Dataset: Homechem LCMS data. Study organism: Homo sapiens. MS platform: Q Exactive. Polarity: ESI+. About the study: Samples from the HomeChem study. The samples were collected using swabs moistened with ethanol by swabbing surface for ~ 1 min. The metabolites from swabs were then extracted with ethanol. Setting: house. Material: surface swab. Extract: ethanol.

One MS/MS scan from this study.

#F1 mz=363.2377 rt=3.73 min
{(83.0855 74) [C6H11+]; (93.0696 55) [C7H9+]; (95.0853 51) [C7H11+]; (107.0854 78) [C8H11+]; (109.0645 62) [C7H9O+]; (123.0802 54); (125.0960 100); (167.0699 57) [C9H11O3+]; (217.1431 50) [C11H21O4+]; (345.2070 50)}
What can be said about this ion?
Likely formula C18H34O7 ([M+H]+, ion C18H35O7+). Likely class: Fatty Acyls. A better scan would help confirm this.
Structure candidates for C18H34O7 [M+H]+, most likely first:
33% CCC(CO)(COC(=O)CCCCCO)COC(=O)CCCCCO
67% other
